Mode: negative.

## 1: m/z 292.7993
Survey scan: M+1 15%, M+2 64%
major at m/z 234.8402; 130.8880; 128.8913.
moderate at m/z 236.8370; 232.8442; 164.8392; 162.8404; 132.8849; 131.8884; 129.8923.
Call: Likely inorganic or metal-containing ion. Observed at 451 s. Energy setting: 40.

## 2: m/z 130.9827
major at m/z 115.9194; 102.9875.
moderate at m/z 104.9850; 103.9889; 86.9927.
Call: Neutral losses: CO to 102.9875. The spectrum may be mixed. Observed at 447 s. Energy setting: 40.

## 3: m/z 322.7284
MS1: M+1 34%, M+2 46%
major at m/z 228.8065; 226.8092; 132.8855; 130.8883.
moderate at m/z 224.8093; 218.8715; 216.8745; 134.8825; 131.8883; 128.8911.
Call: Likely inorganic or metal-containing ion. Observed at 456 s. Energy setting: 40.

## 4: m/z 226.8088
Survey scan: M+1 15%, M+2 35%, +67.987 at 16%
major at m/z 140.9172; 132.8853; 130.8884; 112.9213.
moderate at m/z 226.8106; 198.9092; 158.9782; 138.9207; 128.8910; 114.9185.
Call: Likely inorganic or metal-containing ion. Observed at 465 s. Energy setting: 40.

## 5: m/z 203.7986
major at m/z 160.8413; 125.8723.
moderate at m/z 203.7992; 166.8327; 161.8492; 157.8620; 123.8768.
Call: Likely inorganic or metal-containing ion. Observed at 468 s. Energy setting: 40.

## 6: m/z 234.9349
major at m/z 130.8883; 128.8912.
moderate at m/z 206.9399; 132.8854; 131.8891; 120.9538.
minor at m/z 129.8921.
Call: Likely inorganic or metal-containing ion. The spectrum may be mixed. Observed at 447 s. Energy setting: 40.

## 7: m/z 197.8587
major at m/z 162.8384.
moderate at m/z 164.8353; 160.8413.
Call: Likely inorganic or metal-containing ion. The spectrum may be mixed. Observed at 464 s. Energy setting: 40.

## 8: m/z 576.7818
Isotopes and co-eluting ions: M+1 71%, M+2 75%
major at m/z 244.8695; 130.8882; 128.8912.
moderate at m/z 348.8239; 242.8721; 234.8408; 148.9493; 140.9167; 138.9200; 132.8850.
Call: Likely inorganic or metal-containing ion. Observed at 448 s. Energy setting: 40.

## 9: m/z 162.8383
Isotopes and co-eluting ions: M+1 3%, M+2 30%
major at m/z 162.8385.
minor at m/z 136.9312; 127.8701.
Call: Likely inorganic or metal-containing ion. This scan alone may not settle the call. Observed at 457 s. Energy setting: 40.

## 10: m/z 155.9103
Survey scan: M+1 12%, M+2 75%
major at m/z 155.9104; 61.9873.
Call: Likely inorganic or metal-containing ion. This scan alone may not settle the call. Observed at 445 s. Energy setting: 40.

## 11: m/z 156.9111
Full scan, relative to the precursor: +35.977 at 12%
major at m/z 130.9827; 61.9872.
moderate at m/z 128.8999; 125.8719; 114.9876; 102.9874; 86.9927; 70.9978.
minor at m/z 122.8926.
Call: Likely inorganic or metal-containing ion. Observed at 478 s. Energy setting: 40.

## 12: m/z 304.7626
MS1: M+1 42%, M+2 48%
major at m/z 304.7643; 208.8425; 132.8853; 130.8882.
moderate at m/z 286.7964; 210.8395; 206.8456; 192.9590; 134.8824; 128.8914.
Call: Likely inorganic or metal-containing ion. Observed at 451 s. Energy setting: 40.

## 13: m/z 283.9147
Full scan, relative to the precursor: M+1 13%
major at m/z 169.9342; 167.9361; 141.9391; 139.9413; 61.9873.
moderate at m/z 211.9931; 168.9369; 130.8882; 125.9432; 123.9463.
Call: Likely inorganic or metal-containing ion. Observed at 448 s. Energy setting: 40.

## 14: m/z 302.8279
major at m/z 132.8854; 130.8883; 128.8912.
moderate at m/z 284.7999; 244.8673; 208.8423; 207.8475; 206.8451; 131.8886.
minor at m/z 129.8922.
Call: Likely inorganic or metal-containing ion. The spectrum may be mixed. Observed at 452 s. Energy setting: 40.

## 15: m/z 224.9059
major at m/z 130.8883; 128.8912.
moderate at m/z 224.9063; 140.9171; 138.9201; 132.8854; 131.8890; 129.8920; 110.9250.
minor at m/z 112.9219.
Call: Likely inorganic or metal-containing ion. The spectrum may be mixed. Observed at 450 s. Energy setting: 40.

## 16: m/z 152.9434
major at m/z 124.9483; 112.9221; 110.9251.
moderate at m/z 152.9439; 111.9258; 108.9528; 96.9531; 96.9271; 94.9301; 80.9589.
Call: Likely inorganic or metal-containing ion. The spectrum may be mixed. Observed at 446 s. Energy setting: 40.

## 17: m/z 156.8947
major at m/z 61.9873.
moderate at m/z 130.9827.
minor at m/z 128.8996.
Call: Likely inorganic or metal-containing ion. The spectrum may be mixed. Observed at 455 s. Energy setting: 40.

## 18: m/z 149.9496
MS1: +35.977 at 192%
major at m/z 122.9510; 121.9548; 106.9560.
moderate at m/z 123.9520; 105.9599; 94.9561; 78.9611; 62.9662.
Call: Likely inorganic or metal-containing ion. Observed at 445 s. Energy setting: 40.

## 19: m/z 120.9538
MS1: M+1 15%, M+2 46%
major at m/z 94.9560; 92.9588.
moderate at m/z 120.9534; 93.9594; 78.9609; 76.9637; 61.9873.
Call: Likely inorganic or metal-containing ion. Observed at 446 s. Energy setting: 40.

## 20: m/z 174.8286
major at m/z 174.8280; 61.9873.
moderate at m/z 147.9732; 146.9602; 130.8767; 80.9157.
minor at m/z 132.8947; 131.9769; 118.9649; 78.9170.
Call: Likely inorganic or metal-containing ion. Observed at 450 s. Energy setting: 40.

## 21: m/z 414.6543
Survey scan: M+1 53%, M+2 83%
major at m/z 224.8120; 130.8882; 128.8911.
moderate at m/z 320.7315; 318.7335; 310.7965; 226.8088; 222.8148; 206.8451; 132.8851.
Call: Likely inorganic or metal-containing ion. Observed at 444 s. Energy setting: 40.

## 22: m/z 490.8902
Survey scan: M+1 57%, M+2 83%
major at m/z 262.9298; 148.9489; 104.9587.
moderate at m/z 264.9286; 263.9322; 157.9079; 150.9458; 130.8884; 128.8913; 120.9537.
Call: Likely inorganic or metal-containing ion. Observed at 448 s. Energy setting: 40.

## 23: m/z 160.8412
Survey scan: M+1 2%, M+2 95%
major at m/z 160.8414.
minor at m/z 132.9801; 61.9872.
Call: Likely inorganic or metal-containing ion. This scan alone may not settle the call. Observed at 454 s. Energy setting: 40.

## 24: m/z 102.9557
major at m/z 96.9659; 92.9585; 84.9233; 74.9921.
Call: Likely inorganic or metal-containing ion. Observed at 469 s. Energy setting: 40.

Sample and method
Source: Homo sapiens
Acquired on: Thermo Orbitrap Exploris 120
Study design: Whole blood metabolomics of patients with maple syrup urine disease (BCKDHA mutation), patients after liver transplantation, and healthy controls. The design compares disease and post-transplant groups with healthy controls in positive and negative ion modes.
Material: whole blood
Method: negative ion mode, C18
Run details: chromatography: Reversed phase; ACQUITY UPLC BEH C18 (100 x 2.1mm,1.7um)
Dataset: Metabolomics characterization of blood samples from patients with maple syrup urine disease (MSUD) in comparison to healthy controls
